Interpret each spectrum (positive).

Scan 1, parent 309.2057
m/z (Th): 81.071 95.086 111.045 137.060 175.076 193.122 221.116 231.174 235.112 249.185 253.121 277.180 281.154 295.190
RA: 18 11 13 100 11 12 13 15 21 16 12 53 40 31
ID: C18H29O4+; most likely C18H28O4 as [M+H]+. No structure assigned. It comes off at 640 s.
Peak assignments: 81.071 C6H9+ | 95.086 C7H11+ | 111.045 C6H7O2+ | 137.060 C8H9O2+ | 193.122 C12H17O2+ | 231.174 C16H23O+ (C2H6O3 lost) | 249.185 C16H25O2+ (C2H4O2 lost) | 277.180 C17H25O3+ (CH4O lost) | 295.190 C17H27O4+ (CH2 lost)

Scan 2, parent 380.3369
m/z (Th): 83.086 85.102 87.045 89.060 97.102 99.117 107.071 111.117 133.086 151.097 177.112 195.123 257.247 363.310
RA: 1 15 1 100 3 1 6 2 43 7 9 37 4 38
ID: Likely 3,6,9,12-Tetraoxatetracosan-1-ol, CCCCCCCCCCCCOCCOCCOCCOCCO or a close isomer (C20H42O5, [M+NH4]+). Class: Organooxygen compounds. It comes off at 653 s.
Candidates for C20H42O5 [M+NH4]+, with the chance of each: 3,6,9,12-Tetraoxatetracosan-1-ol, CCCCCCCCCCCCOCCOCCOCCOCCO, p=0.83 | 2-[2-[2-[2-(3-methylundecoxy)ethoxy]ethoxy]ethoxy]ethanol, CCCCCCCCC(C)CCOCCOCCOCCOCCO, p=0.06 | not listed, p=0.11
Peak assignments: 85.102 C6H13+ | 107.071 C4H11O3+ | 151.097 C6H15O4+ | 195.123 C8H19O5+ | 363.310 C20H43O5+ (NH3 lost)

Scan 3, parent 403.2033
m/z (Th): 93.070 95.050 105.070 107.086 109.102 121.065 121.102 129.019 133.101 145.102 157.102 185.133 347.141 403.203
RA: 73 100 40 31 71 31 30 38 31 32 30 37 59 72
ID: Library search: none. Candidate ion formulas, none certain: C23H32O4P+ 0.74. The first would be C23H31O4P as [M+H]+. Under C23H32O4P+: main product ions: 347.141 C19H24O4P+, 185.133 C14H17+, 157.102 C12H13+, 145.102 C11H13+, 133.101 C10H13+, 121.102 C9H13+, 121.065 C8H9O+, 109.102 C8H13+, 107.086 C8H11+, 105.070 C8H9+, 95.050 C6H7O+, 93.070 C7H9+. Neutral losses: C4H8 to 347.141. It comes off at 658 s.

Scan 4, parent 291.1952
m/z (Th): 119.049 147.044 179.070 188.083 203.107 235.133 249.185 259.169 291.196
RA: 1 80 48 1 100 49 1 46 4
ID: Tentatively COC(=O)C=Cc1cc(C(C)(C)C)c(O)c(C(C)(C)C)c1 (C18H26O3, [M+H]+). Class: Cinnamic acids and derivatives. It comes off at 642 s.
Candidates for C18H26O3 [M+H]+, with the chance of each: COC(=O)C=Cc1cc(C(C)(C)C)c(O)c(C(C)(C)C)c1, p=0.58 | COC(=O)C=Cc1cc(C(C)(C)C)cc(C(C)(C)C)c1O, p=0.09 | not listed, p=0.33
Peak assignments: 147.044 C9H7O2+ | 179.070 C10H11O3+ | 203.107 C13H15O2+ (C5H12O lost) | 235.133 C14H19O3+ (C4H8 lost) | 259.169 C17H23O2+ (CH4O lost) | 291.196 C18H27O3+ precursor

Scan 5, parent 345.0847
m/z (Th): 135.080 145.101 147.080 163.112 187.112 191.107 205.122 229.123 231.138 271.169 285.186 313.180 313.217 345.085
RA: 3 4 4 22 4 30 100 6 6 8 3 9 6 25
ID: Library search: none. Candidate ion formulas, none certain: C14H18ClN2O6+ 0.22. By mass alone: 163.112 C11H15O+. It comes off at 654 s.

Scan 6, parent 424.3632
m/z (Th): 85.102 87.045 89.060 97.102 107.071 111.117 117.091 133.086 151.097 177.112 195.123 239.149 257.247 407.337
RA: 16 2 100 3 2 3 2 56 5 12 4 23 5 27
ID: Likely Laureth-5, CCCCCCCCCCCCOCCOCCOCCOCCOCCO or a close isomer (C22H46O6, [M+NH4]+). Class: Organooxygen compounds. It comes off at 653 s.
Candidates for C22H46O6 [M+NH4]+, with the chance of each: Laureth-5, CCCCCCCCCCCCOCCOCCOCCOCCOCCO, p=0.82 | not listed, p=0.18
Peak assignments: 85.102 C6H13+ | 151.097 C6H15O4+ | 239.149 C10H23O6+ | 407.337 C22H47O6+ (NH3 lost)

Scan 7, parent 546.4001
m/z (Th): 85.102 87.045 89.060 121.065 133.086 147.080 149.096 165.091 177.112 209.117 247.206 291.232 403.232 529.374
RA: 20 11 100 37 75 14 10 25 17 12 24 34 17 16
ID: [M+NH4]+ of C29H52O8; a weak lead is CCCCCCCCCc1ccc(OCCOCCOCCOCCOCCOCCOCCO)cc1 or something close to it. Class: Benzene and substituted derivatives. It comes off at 641 s.
Candidates for C29H52O8 [M+NH4]+, with the chance of each: CCCCCCCCCc1ccc(OCCOCCOCCOCCOCCOCCOCCO)cc1, p=0.22 | CCCCCCC(C)(C)c1ccc(OCCOCCOCCOCCOCCOCCOCCO)cc1, p=0.18 | not listed, p=0.60
Peak assignments: 85.102 C6H13+ | 87.045 C4H7O2+ | 121.065 C8H9O+ | 147.080 C10H11O+ | 149.096 C10H13O+ | 165.091 C10H13O2+ | 209.117 C12H17O3+ | 247.206 C17H27O+ | 291.232 C19H31O2+ | 529.374 C29H53O8+ (NH3 lost)

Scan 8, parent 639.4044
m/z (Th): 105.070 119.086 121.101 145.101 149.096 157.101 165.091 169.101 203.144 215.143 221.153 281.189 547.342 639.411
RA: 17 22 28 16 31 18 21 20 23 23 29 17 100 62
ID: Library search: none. No confident formula. By mass alone: 149.096 C10H13O+, 145.101 C11H13+, 121.101 C9H13+, 119.086 C9H11+, 105.070 C8H9+. It comes off at 641 s.

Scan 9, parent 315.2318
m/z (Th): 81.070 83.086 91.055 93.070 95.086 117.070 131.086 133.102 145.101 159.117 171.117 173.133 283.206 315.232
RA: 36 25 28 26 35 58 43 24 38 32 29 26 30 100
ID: A weak lead: FA 20:5;O methyl ester, C21H32O3, [M+H-H2O]+. It comes off at 641 s.
Peak assignments: 81.070 C6H9+ | 83.086 C6H11+ | 91.055 C7H7+ | 93.070 C7H9+ | 95.086 C7H11+ | 117.070 C9H9+ | 131.086 C10H11+ | 133.102 C10H13+ | 145.101 C11H13+ | 159.117 C12H15+ | 171.117 C13H15+ | 173.133 C13H17+ | 283.206 C20H27O+ (CH4O lost) | 315.232 C21H31O2+ precursor

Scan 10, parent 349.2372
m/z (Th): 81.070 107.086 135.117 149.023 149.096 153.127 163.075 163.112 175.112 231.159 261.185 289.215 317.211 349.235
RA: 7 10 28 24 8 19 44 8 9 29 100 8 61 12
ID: C21H33O4+; most likely C21H32O4 as [M+H]+. No structure assigned. It comes off at 659 s.
Peak assignments: 81.070 C6H9+ | 107.086 C8H11+ | 135.117 C10H15+ | 149.023 C8H5O3+ | 149.096 C10H13O+ | 153.127 C10H17O+ | 163.075 C10H11O2+ | 163.112 C11H15O+ | 175.112 C12H15O+ | 231.159 C12H23O4+ | 261.185 C17H25O2+ (C4H8O2 lost) | 317.211 C20H29O3+ (CH4O lost) | 349.235 C21H33O4+ precursor

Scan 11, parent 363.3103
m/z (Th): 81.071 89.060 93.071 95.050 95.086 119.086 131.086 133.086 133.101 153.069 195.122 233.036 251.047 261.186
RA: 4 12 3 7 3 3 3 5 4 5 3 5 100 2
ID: The ion is C20H43O5+. Much of the strong signal is not assigned to this ion. It comes off at 654 s.

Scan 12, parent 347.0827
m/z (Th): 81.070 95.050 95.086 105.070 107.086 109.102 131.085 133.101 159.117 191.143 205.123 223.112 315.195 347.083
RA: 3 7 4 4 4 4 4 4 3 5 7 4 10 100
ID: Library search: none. No confident formula. By mass alone: 133.101 C10H13+, 109.102 C8H13+, 107.086 C8H11+, 105.070 C8H9+, 95.086 C7H11+, 95.050 C6H7O+, 81.070 C6H9+. It comes off at 653 s.

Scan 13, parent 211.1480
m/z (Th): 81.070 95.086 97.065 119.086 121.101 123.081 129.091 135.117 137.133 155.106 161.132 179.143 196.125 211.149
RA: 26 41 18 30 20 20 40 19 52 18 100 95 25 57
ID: Best ion formula, uncertain: C16H19+. It comes off at 640 s.
Peak assignments: 81.070 C6H9+ | 95.086 C7H11+ | 119.086 C9H11+ (C7H8 lost) | 121.101 C9H13+ (C7H6 lost) | 135.117 C10H15+ (C6H4 lost) | 161.132 C12H17+ (C4H2 lost) | 196.125 C15H16+• | 211.149 C16H19+ precursor

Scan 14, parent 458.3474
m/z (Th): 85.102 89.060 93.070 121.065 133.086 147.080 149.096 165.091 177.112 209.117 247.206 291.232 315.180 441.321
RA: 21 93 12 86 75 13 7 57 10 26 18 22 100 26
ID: [M+NH4]+ of C25H44O6; a weak lead is CCCCCCCCCc1ccc(OCCOCCOCCOCCOCCO)cc1 or something close to it. Class: Benzene and substituted derivatives. It comes off at 642 s.
Candidates for C25H44O6 [M+NH4]+, with the chance of each: CCCCCCC(C)(C)c1ccc(OCCOCCOCCOCCOCCO)cc1, p=0.28 | CCCCCCCCCc1ccc(OCCOCCOCCOCCOCCO)cc1, p=0.14 | not listed, p=0.58
Peak assignments: 85.102 C6H13+ | 93.070 C7H9+ | 121.065 C8H9O+ | 147.080 C10H11O+ | 149.096 C10H13O+ | 165.091 C10H13O2+ | 209.117 C12H17O3+ | 247.206 C17H27O+ | 315.180 C16H27O6+ | 441.321 C25H45O6+ (NH3 lost)

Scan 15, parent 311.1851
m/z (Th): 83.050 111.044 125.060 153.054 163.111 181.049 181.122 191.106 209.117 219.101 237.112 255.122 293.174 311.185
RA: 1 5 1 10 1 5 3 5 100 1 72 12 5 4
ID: C17H27O5+; most likely C17H26O5 as [M+H]+. No structure assigned. It comes off at 640 s.
Peak assignments: 111.044 C6H7O2+ | 153.054 C8H9O3+ | 181.049 C9H9O4+ | 191.106 C12H15O2+ | 209.117 C12H17O3+ | 311.185 C17H27O5+ precursor

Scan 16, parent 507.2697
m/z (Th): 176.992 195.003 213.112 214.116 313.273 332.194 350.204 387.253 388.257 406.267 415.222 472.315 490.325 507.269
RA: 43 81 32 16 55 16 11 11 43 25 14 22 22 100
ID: The ion is C22H45NaO9P+. A better scan would help confirm this. It comes off at 649 s.

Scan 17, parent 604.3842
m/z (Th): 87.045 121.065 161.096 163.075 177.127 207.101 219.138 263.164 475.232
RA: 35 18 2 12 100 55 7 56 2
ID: [M+NH4]+ of C34H50O8, probably Cc1cc(CCC(=O)OCCOCCOCCOC(=O)CCc2cc(C)c(O)c(C(C)(C)C)c2)cc(C(C)(C)C)c1O. Class: Benzene and substituted derivatives. It comes off at 642 s.
Candidates for C34H50O8 [M+NH4]+, with the chance of each: Cc1cc(CCC(=O)OCCOCCOCCOC(=O)CCc2cc(C)c(O)c(C(C)(C)C)c2)cc(C(C)(C)C)c1O, p=0.85 | not listed, p=0.15
Peak assignments: 87.045 C4H7O2+ | 121.065 C8H9O+ | 163.075 C10H11O2+ | 177.127 C12H17O+ | 207.101 C12H15O3+ | 219.138 C14H19O2+ | 263.164 C16H23O3+

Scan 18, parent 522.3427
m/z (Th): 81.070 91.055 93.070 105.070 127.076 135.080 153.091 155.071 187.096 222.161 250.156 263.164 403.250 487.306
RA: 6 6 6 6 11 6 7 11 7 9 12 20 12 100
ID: C29H48NO7+; most likely C29H44O7 as [M+NH4]+. No structure assigned. It comes off at 648 s.
Peak assignments: 81.070 C6H9+ | 91.055 C7H7+ | 93.070 C7H9+ | 105.070 C8H9+ | 127.076 C7H11O2+ | 135.080 C9H11O+ | 153.091 C9H13O2+ | 155.071 C8H11O3+ | 187.096 C9H15O4+ | 250.156 C15H22O3+• | 263.164 C16H23O3+ | 403.250 C24H35O5+ | 487.306 C29H43O6+ (H2O + NH3 lost)

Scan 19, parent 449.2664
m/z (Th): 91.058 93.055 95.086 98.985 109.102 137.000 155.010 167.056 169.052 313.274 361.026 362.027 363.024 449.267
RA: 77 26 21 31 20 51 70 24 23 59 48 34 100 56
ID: Best ion formula, uncertain: C24H42KO5+. Another ion of the same compound would help confirm this. It comes off at 651 s.
Peak assignments: 93.055 C3H9O3+ | 95.086 C7H11+ | 98.985 C2H4KO2+ | 109.102 C8H13+ | 137.000 C5H6KO2+ | 155.010 C5H8KO3+ | 313.274 C19H37O3+ | 449.267 C24H42KO5+ precursor

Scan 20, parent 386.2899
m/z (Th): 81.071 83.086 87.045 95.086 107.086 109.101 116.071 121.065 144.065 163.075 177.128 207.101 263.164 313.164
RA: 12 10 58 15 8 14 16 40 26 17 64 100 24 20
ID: Best ion formula, uncertain: C21H40NO5+. It comes off at 656 s.
Peak assignments: 81.071 C6H9+ | 83.086 C6H11+ | 87.045 C4H7O2+ | 95.086 C7H11+ | 107.086 C8H11+ | 109.101 C8H13+ | 116.071 C5H10NO2+ | 121.065 C8H9O+ | 144.065 C6H10NO3+ | 163.075 C10H11O2+ | 177.128 C12H17O+ | 207.101 C12H15O3+

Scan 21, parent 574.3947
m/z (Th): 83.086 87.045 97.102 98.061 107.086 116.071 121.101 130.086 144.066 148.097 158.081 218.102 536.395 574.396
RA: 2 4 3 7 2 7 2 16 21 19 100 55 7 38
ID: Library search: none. Candidate ion formulas, none certain: C30H56NO9+ 0.82. Under C30H56NO9+: fragments: 218.102 C9H16NO5+, 158.081 C7H12NO3+. It comes off at 651 s.

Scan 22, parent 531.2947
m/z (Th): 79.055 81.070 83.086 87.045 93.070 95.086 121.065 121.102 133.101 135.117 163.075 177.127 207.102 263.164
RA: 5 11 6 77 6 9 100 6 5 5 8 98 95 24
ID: Tentatively Cc1cc(CCC(=O)OCCOCCOCCOC(=O)CCc2cc(C)c(O)c(C(C)(C)C)c2)ccc1O (C30H42O8, [M+H]+). Class: Benzene and substituted derivatives. It comes off at 638 s.
Candidates for C30H42O8 [M+H]+, with the chance of each: Cc1cc(CCC(=O)OCCOCCOCCOC(=O)CCc2cc(C)c(O)c(C(C)(C)C)c2)ccc1O, p=0.70 | not listed, p=0.30
Peak assignments: 79.055 C6H7+ | 81.070 C6H9+ | 83.086 C6H11+ | 87.045 C4H7O2+ | 93.070 C7H9+ | 95.086 C7H11+ | 121.065 C8H9O+ | 121.102 C9H13+ | 133.101 C10H13+ | 135.117 C10H15+ | 163.075 C10H11O2+ | 177.127 C12H17O+ | 207.102 C12H15O3+ | 263.164 C16H23O3+

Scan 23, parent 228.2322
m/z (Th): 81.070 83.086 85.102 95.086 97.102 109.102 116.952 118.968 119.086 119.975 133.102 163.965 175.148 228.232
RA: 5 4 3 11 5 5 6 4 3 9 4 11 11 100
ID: The ion is C14H30NO+. It comes off at 646 s.

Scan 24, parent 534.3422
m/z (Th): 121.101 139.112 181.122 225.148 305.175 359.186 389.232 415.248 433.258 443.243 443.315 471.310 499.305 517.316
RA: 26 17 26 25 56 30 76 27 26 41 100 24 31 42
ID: C30H48NO7+; most likely C30H44O7 as [M+NH4]+. No structure assigned. It comes off at 639 s.
Peak assignments: 121.101 C9H13+ | 139.112 C9H15O+ | 181.122 C11H17O2+ | 225.148 C13H21O3+ | 305.175 C18H25O4+ | 359.186 C21H27O5+ | 415.248 C25H35O5+ | 433.258 C25H37O6+ | 499.305 C30H43O6+ (H2O + NH3 lost) | 517.316 C30H45O7+ (NH3 lost)

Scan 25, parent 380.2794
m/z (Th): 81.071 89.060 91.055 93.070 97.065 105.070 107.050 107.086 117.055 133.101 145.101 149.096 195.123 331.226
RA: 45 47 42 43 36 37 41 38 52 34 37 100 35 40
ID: C22H38NO4+; most likely C22H34O4 as [M+NH4]+. No structure assigned. It comes off at 644 s.
Peak assignments: 81.071 C6H9+ | 91.055 C7H7+ | 93.070 C7H9+ | 97.065 C6H9O+ | 105.070 C8H9+ | 107.050 C7H7O+ | 107.086 C8H11+ | 117.055 C5H9O3+ | 133.101 C10H13+ | 145.101 C11H13+ | 149.096 C10H13O+

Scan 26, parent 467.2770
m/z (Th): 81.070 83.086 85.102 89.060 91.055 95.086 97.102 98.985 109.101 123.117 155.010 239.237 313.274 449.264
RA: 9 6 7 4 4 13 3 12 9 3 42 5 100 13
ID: Best ion formula, uncertain: C22H44O8P+. It comes off at 656 s.
Peak assignments: 81.070 C6H9+ | 83.086 C6H11+ | 85.102 C6H13+ | 91.055 C7H7+ | 95.086 C7H11+ | 98.985 H4O4P+ | 109.101 C8H13+ | 155.010 C3H8O5P+ | 239.237 C16H31O+ | 313.274 C19H37O3+

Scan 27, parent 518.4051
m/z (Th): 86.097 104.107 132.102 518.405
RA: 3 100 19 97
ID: [M+H]+ of C28H55NO7; a weak lead is LDGCC 18:0, CCCCCCCCCCCCCCCCCC(=O)OCC(O)COC(OCC[N+](C)(C)C)C(=O)[O-] or something close to it. It comes off at 649 s.
Candidates for C28H55NO7 [M+H]+, with the chance of each: LDGCC 18:0, CCCCCCCCCCCCCCCCCC(=O)OCC(O)COC(OCC[N+](C)(C)C)C(=O)[O-], p=0.61 | not listed, p=0.39
Peak assignments: 104.107 C5H14NO+ | 132.102 C6H14NO2+ | 518.405 C28H56NO7+ precursor

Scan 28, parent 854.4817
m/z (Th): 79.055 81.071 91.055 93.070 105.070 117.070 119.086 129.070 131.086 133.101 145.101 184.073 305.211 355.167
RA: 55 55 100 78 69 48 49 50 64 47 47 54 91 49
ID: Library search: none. No confident formula. By mass alone: 145.101 C11H13+, 133.101 C10H13+, 131.086 C10H11+, 129.070 C10H9+, 119.086 C9H11+, 117.070 C9H9+, 105.070 C8H9+, 93.070 C7H9+, 91.055 C7H7+, 81.071 C6H9+, 79.055 C6H7+. Commonly read as 91.055 (benzyl or tropylium), though other structures fit. It comes off at 650 s.

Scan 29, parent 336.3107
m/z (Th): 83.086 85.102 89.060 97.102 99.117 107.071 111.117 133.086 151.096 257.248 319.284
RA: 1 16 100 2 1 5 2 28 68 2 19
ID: Likely Triethylene Glycol Monododecyl Ether, CCCCCCCCCCCCOCCOCCOCCO or a close isomer (C18H38O4, [M+NH4]+). Class: Organooxygen compounds. It comes off at 654 s.
Candidates for C18H38O4 [M+NH4]+, with the chance of each: Triethylene Glycol Monododecyl Ether, CCCCCCCCCCCCOCCOCCOCCO, p=0.72 | 2-[2-[2-(10-methylundecoxy)ethoxy]ethoxy]ethanol, CC(C)CCCCCCCCCOCCOCCOCCO, p=0.06 | 2-[2-[2-(3-methylundecoxy)ethoxy]ethoxy]ethanol, CCCCCCCCC(C)CCOCCOCCOCCO, p=0.05 | 2-[2-[2-(9-methylundecoxy)ethoxy]ethoxy]ethanol, CCC(C)CCCCCCCCOCCOCCOCCO, p=0.04 | 2-[2-[2-(5-methylundecoxy)ethoxy]ethoxy]ethanol, CCCCCCC(C)CCCCOCCOCCOCCO, p=0.03 | not listed, p=0.10
Peak assignments: 85.102 C6H13+ | 107.071 C4H11O3+ | 151.096 C6H15O4+

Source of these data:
Source given for the study: environmental samples
MS platform: Q Exactive
Preparation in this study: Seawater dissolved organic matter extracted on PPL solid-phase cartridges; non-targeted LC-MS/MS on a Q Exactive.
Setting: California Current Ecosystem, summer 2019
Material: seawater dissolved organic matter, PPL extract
Extract: PPL solid-phase extraction
Study: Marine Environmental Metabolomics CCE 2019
